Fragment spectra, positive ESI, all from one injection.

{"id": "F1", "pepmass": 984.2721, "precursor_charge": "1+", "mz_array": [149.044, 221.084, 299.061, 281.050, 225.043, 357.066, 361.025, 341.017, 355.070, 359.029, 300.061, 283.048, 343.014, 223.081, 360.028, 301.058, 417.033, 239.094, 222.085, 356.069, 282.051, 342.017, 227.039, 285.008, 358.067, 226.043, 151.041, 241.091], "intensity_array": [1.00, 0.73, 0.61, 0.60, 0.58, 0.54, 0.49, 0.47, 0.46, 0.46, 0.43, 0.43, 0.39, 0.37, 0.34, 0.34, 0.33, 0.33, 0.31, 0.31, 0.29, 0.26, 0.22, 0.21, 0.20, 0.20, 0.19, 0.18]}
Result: By mass alone: 149.044 C5H9O5+. It comes off at 1480 s.

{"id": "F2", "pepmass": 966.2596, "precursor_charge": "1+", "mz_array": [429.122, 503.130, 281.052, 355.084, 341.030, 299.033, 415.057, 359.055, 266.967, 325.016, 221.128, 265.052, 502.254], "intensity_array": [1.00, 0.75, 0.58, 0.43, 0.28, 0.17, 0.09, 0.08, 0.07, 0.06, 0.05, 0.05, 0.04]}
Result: Reads as siloxane background ion. This scan alone may not settle the call. It comes off at 1467 s.

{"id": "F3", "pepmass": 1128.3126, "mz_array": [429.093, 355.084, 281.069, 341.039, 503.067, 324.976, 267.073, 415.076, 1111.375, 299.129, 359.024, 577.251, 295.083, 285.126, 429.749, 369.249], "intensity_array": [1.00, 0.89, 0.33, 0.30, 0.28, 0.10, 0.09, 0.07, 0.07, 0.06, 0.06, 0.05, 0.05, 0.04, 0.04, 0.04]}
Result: Reads as siloxane background ion. This scan alone may not settle the call. It comes off at 1539 s.

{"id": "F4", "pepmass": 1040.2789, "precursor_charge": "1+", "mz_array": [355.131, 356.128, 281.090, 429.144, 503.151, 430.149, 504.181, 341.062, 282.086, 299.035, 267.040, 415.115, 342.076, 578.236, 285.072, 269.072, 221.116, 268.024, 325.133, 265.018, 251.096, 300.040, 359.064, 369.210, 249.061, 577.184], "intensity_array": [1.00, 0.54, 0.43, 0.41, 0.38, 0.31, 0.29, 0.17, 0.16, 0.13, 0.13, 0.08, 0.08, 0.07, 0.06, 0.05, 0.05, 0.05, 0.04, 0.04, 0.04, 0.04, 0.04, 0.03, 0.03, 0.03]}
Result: Reads as siloxane background ion. This scan alone may not settle the call. It comes off at 1495 s.

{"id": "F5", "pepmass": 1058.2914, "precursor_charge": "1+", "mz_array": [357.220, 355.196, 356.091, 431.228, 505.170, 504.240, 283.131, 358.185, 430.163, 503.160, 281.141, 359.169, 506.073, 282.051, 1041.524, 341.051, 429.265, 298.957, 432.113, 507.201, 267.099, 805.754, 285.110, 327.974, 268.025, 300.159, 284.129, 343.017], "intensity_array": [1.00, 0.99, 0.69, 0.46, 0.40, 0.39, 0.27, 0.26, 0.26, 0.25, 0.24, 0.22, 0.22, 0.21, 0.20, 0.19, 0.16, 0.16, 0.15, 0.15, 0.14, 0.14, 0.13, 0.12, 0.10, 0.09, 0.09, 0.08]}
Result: Reads as siloxane background ion. This scan alone may not settle the call. It comes off at 1519 s.

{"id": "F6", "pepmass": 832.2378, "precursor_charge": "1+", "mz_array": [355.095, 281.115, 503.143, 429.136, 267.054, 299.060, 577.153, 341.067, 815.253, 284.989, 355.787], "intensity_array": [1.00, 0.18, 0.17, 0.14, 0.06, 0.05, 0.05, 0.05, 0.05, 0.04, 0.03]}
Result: Reads as siloxane background ion. This scan alone may not settle the call. It comes off at 1421 s.

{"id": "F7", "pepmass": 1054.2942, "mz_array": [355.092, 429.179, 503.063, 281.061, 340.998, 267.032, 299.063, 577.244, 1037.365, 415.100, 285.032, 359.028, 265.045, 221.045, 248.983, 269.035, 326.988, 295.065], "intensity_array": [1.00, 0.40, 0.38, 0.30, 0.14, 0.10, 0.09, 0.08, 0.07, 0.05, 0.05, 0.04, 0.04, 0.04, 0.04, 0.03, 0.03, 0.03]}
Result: Reads as siloxane background ion. This scan alone may not settle the call. It comes off at 1517 s.

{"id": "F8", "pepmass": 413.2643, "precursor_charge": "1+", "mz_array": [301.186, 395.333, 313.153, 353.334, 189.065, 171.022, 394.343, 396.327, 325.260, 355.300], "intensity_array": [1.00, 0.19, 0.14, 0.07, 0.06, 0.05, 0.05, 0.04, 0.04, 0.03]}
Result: Best ion formula, uncertain: C24H38NaO4+. This scan alone may not settle the call. It comes off at 1579 s.

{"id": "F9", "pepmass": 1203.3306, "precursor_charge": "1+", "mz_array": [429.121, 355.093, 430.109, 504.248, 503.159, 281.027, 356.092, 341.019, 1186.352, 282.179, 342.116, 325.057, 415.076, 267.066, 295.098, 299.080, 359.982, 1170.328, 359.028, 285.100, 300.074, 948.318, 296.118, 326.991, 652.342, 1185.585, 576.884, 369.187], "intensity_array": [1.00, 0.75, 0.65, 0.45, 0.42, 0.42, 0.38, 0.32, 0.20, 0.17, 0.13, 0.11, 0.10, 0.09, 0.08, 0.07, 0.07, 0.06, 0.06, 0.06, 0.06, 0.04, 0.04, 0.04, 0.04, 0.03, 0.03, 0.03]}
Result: Reads as siloxane background ion. This scan alone may not settle the call. It comes off at 1559 s.

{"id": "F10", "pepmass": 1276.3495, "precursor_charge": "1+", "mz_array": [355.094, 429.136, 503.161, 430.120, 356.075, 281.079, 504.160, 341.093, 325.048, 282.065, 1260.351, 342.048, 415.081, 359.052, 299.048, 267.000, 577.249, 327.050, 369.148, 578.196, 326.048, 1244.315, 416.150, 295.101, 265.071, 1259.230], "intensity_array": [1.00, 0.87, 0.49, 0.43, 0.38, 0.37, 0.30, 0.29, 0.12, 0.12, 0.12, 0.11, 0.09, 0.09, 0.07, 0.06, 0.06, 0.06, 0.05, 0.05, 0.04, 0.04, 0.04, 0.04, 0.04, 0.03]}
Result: Reads as siloxane background ion. This scan alone may not settle the call. It comes off at 1568 s.

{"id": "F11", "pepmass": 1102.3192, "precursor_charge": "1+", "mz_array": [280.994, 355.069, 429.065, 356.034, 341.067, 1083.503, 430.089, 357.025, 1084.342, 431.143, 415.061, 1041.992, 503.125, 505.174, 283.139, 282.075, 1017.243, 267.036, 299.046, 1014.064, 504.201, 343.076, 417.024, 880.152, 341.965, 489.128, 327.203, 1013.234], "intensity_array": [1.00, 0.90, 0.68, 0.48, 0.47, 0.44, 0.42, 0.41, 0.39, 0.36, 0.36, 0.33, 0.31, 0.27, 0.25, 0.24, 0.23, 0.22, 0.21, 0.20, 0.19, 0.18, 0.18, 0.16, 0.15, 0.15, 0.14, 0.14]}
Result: Reads as siloxane background ion. This scan alone may not settle the call. It comes off at 1515 s.

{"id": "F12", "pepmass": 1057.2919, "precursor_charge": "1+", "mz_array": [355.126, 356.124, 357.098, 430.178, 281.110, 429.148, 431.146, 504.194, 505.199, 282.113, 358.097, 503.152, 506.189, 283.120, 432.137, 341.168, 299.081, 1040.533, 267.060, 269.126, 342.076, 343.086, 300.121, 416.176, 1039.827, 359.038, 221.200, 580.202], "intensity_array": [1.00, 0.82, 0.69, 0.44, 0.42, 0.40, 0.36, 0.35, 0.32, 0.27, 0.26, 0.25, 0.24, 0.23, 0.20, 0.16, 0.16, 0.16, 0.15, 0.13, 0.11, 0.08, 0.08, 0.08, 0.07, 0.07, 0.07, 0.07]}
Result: Reads as siloxane background ion. This scan alone may not settle the call. It comes off at 1507 s.

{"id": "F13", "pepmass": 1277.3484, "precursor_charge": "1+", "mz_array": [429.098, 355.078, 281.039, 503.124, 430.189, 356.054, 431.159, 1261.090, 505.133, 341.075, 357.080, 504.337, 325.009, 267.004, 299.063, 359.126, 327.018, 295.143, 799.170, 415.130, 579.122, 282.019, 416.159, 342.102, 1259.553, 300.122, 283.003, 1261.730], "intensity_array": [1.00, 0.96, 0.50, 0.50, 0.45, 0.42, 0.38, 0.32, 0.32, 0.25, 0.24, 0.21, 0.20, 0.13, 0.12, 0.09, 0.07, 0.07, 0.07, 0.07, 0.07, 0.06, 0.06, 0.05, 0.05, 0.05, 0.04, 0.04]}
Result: Reads as siloxane background ion. This scan alone may not settle the call. It comes off at 1577 s.

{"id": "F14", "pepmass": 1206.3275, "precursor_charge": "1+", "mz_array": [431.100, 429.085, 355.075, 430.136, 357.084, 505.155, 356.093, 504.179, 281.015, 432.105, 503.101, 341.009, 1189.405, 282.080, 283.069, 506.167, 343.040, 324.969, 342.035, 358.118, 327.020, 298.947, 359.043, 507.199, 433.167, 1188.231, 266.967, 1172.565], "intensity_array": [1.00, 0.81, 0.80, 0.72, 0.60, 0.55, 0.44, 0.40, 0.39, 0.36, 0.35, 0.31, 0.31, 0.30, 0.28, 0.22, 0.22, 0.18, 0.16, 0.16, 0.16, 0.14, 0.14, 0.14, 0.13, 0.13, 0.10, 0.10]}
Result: Reads as siloxane background ion. This scan alone may not settle the call. It comes off at 1552 s.

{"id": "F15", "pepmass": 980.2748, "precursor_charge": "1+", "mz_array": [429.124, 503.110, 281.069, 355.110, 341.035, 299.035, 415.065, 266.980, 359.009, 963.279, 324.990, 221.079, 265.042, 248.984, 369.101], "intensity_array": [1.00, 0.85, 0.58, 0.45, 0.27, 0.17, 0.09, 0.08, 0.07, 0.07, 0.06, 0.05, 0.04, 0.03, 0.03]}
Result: Ion C45H51NNaO22+, likely [M+Na]+ of C45H51NO22; structure open. This scan alone may not settle the call. It comes off at 1480 s.
Peak assignments: 415.065 = C20H15O10+

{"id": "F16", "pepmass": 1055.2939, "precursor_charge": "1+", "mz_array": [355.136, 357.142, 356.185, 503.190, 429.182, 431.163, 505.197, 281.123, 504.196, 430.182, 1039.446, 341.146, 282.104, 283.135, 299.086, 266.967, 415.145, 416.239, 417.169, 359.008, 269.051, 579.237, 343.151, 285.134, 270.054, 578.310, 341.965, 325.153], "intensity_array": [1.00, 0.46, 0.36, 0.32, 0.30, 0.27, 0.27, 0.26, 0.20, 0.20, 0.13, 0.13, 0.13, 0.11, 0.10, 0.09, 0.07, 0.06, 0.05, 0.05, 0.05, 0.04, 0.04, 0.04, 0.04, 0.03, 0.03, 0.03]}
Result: Reads as siloxane background ion. This scan alone may not settle the call. It comes off at 1516 s.

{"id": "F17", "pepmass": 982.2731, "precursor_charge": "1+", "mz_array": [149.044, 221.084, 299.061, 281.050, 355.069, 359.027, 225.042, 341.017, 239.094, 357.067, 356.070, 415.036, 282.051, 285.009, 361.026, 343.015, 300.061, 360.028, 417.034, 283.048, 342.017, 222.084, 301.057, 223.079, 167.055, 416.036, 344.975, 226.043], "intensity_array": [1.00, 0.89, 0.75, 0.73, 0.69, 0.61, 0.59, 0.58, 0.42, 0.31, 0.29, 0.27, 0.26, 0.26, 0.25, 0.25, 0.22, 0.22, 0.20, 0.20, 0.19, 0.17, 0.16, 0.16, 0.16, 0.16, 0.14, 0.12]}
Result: By mass alone: 149.044 C5H9O5+. It comes off at 1480 s.

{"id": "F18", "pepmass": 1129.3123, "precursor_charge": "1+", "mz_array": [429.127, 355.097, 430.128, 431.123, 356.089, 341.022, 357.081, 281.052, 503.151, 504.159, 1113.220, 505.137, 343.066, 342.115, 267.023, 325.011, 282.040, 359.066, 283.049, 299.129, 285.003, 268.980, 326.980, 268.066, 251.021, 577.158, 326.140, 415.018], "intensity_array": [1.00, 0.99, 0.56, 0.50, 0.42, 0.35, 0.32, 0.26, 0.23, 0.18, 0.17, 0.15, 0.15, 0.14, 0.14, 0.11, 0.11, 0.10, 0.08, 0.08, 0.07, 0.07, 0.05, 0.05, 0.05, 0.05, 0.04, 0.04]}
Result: Reads as siloxane background ion. This scan alone may not settle the call. It comes off at 1530 s.

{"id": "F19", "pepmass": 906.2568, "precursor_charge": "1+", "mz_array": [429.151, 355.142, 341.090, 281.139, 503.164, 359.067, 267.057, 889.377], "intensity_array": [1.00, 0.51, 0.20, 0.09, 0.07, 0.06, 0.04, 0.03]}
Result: Reads as siloxane background ion. This scan alone may not settle the call. It comes off at 1448 s.

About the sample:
Acquired on: LTQ Velos ETD
Study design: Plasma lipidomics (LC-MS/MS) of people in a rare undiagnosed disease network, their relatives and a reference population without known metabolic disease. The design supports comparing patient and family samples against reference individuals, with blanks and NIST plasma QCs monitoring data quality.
This injection: method: LC-MS/MS lipidomics positive mode; run type: blank
Project: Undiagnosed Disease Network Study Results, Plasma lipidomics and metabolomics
